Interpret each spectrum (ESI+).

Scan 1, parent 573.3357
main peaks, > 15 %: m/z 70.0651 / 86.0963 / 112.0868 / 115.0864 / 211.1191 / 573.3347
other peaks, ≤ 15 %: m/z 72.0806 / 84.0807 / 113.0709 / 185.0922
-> Best ion formula, uncertain: C24H45N8O8+. This spectrum alone may not be enough to confirm it. Observed at 229 s.
Assigned peaks: m/z 70.0651 C4H8N+ | m/z 72.0806 C4H10N+ | m/z 84.0807 C5H10N+ | m/z 86.0963 C5H12N+ | m/z 112.0868 C5H10N3+ | m/z 113.0709 C5H9N2O+ | m/z 115.0864 C5H11N2O+ | m/z 185.0922 C8H13N2O3+ | m/z 211.1191 C9H15N4O2+ | m/z 573.3347 precursor

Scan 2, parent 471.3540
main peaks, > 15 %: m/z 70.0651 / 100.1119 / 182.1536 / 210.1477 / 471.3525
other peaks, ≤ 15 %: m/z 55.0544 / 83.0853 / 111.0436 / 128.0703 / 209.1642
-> [M+H]+ of C24H46N4O5; best candidate, uncertain: NCCCCCCNC(=O)CCCCC(=O)NCCCCCCNC(=O)CCCCC(=O)O. Observed at 229 s.
Chance of each structure for C24H46N4O5 [M+H]+: NCCCCCCNC(=O)CCCCC(=O)NCCCCCCNC(=O)CCCCC(=O)O, p=63% | other, p=37%
Assigned peaks: m/z 55.0544 C4H7+ | m/z 70.0651 C4H8N+ | m/z 83.0853 C6H11+ | m/z 100.1119 C6H14N+ | m/z 111.0436 C6H7O2+ | m/z 128.0703 C6H10NO2+ | m/z 182.1536 C11H20NO+ | m/z 209.1642 C12H21N2O+ | m/z 210.1477 C12H20NO2+ | m/z 471.3525 precursor

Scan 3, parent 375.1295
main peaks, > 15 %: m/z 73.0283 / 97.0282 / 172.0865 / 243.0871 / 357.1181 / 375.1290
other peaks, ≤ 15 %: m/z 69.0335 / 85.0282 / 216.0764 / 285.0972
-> Likely formula C17H18N4O6 ([M+H]+, ion C17H19N4O6+). Observed at 230 s.
Chance of each structure for C17H18N4O6 [M+H]+: Vitamin B2 aldehyde, Cc1cc2nc3c(=O)[nH]c(=O)nc-3n(CC(O)C(O)C(O)C=O)c2cc1C, p=30% | Cc1cc2nc3c(=O)[nH]c(=O)nc-3n(CC3OC(O)C(O)C3O)c2cc1C, p=8% | other, p=62%
Assigned peaks: m/z 69.0335 C4H5O+ | m/z 73.0283 C3H5O2+ | m/z 85.0282 C4H5O2+ | m/z 97.0282 C5H5O2+ | m/z 172.0865 C10H10N3+ | m/z 216.0764 C11H10N3O2+ | m/z 243.0871 C12H11N4O2+ | m/z 285.0972 C14H13N4O3+ (C3H6O3 lost) | m/z 357.1181 C17H17N4O5+ (H2O lost) | m/z 375.1290 precursor

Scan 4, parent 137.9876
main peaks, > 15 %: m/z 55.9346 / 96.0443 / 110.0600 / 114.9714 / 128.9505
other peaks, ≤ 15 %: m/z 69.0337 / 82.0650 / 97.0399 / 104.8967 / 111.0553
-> Likely inorganic or metal-containing ion. Observed at 230 s.

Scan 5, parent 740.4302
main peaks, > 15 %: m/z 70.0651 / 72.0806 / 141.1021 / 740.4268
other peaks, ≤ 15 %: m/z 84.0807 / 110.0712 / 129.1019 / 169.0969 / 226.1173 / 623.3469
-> Small ions: 169.0969 C8H13N2O2+, 141.1021 C7H13N2O+, 110.0712 C5H8N3+, 84.0807 C5H10N+, 72.0806 C4H10N+, 70.0651 C4H8N+. Often a marker: 70.0651 (proline immonium); isomers are possible. Observed at 231 s.

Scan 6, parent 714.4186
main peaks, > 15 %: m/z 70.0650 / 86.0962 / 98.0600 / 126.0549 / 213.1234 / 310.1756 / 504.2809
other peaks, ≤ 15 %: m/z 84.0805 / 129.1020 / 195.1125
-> Small ions: 126.0549 C6H8NO2+, 98.0600 C5H8NO+, 86.0962 C5H12N+, 84.0805 C5H10N+, 70.0650 C4H8N+. Often a marker: 86.0962 (leucine or isoleucine immonium), 70.0650 (proline immonium); isomers are possible. Observed at 232 s.

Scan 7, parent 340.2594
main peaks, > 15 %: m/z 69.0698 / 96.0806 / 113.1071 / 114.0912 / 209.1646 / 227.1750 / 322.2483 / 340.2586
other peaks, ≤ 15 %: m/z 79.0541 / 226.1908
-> [M+H]+ of C18H33N3O3, probably O=C1CCCCCNC(=O)CCCCCNC(=O)CCCCCN1. Observed at 232 s.
Chance of each structure for C18H33N3O3 [M+H]+: O=C1CCCCCNC(=O)CCCCCNC(=O)CCCCCN1, p=75% | other, p=25%
Assigned peaks: m/z 69.0698 C5H9+ | m/z 79.0541 C6H7+ | m/z 96.0806 C6H10N+ | m/z 113.1071 C6H13N2+ | m/z 114.0912 C6H12NO+ | m/z 209.1646 C12H21N2O+ | m/z 226.1908 C12H24N3O+ | m/z 227.1750 C12H23N2O2+ | m/z 322.2483 C18H32N3O2+ (H2O lost) | m/z 340.2586 precursor

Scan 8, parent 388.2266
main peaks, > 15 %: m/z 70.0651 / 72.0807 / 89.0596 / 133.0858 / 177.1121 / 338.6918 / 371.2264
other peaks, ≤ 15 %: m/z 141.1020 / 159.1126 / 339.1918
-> Small ions: 159.1126 C7H15N2O2+, 141.1020 C7H13N2O+, 133.0858 C6H13O3+, 89.0596 C4H9O2+, 72.0807 C4H10N+, 70.0651 C4H8N+. Often a marker: 133.0858 (polyethylene glycol unit), 89.0596 (polyethylene glycol unit), 70.0651 (proline immonium); isomers are possible. Observed at 232 s.

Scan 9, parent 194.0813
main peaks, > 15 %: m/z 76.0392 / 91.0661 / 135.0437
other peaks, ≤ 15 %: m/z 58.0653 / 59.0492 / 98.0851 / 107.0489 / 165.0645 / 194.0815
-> [M+H]+ of C10H11NO3, probably Phenylacetylglycine, O=C(O)CNC(=O)Cc1ccccc1. Observed at 232 s.
Chance of each structure for C10H11NO3 [M+H]+: Phenylacetylglycine, O=C(O)CNC(=O)Cc1ccccc1, p=86% | other, p=14%
Assigned peaks: m/z 58.0653 C3H8N+ | m/z 59.0492 C3H7O+ | m/z 76.0392 C2H6NO2+ | m/z 107.0489 C7H7O+ (C3H5NO2 lost) | m/z 135.0437 C8H7O2+ (C2H5NO lost) | m/z 194.0815 precursor

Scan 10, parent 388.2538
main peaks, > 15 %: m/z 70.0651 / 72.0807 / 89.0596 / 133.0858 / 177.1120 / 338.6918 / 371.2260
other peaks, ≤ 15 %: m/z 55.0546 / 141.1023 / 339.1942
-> Best ion formula, uncertain: C16H38NO9+. Observed at 233 s.
Assigned peaks: m/z 55.0546 C4H7+ | m/z 89.0596 C4H9O2+ | m/z 133.0858 C6H13O3+ | m/z 177.1120 C8H17O4+ | m/z 371.2260 C16H35O9+ (NH3 lost)

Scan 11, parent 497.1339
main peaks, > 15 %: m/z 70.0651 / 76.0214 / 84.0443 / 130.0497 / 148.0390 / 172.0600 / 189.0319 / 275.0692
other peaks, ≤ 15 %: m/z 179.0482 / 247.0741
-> Likely formula C20H24N4O9S ([M+H]+, ion C20H25N4O9S+). Observed at 233 s.
Assigned peaks: m/z 70.0651 C4H8N+ | m/z 76.0214 C2H6NS+ | m/z 84.0443 C4H6NO+ | m/z 130.0497 C5H8NO3+ | m/z 148.0390 C8H6NO2+ | m/z 172.0600 C7H10NO4+

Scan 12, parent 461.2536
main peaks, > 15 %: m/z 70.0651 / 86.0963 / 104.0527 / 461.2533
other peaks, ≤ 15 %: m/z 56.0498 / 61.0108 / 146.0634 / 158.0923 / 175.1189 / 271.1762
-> Likely formula C19H36N6O5S ([M+H]+, ion C19H37N6O5S+). Class: Polypeptides. Observed at 234 s.
Assigned peaks: m/z 56.0498 C3H6N+ | m/z 61.0108 C2H5S+ | m/z 70.0651 C4H8N+ | m/z 86.0963 C5H12N+ | m/z 104.0527 C4H10NS+ | m/z 146.0634 C6H12NOS+ | m/z 158.0923 C6H12N3O2+ | m/z 175.1189 C6H15N4O2+ | m/z 271.1762 C12H23N4O3+ | m/z 461.2533 precursor

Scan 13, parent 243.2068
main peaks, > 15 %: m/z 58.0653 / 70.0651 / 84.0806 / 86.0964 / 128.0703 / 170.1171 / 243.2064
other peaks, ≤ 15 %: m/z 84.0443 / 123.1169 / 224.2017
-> Candidate ion formulas, none certain: C13H27N2O2+ (91% of fragment height). Top candidate: [M+H]+ of C13H26N2O2. Assuming C13H27N2O2+: fragments: 170.1171 C9H16NO2+, 128.0703 C6H10NO2+, 123.1169 C9H15+, 86.0964 C5H12N+, 84.0806 C5H10N+, 84.0443 C4H6NO+, 70.0651 C4H8N+, 58.0653 C3H8N+. Observed at 235 s.

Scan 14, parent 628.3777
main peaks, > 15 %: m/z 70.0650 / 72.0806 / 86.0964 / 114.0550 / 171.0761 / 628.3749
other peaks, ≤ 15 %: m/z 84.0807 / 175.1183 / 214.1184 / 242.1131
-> Small ions: 171.0761 C7H11N2O3+, 114.0550 C5H8NO2+, 86.0964 C5H12N+, 84.0807 C5H10N+, 72.0806 C4H10N+, 70.0650 C4H8N+. Often a marker: 86.0964 (leucine or isoleucine immonium), 84.0807 (lysine or pipecolate immonium), 70.0650 (proline immonium); isomers are possible. Observed at 237 s.

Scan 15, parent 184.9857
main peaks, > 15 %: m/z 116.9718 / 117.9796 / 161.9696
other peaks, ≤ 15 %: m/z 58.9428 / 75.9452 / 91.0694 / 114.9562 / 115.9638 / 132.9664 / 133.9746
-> Likely inorganic or metal-containing ion. Observed at 238 s.

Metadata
Species: Mus musculus
Mass spectrometer: Q Exactive
Preparation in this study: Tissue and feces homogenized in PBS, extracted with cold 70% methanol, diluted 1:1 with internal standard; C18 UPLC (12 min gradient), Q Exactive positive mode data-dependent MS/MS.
Run details: extract: 70% methanol; material: liver
Data set: BAAT knockout mouse metabolome
Accession: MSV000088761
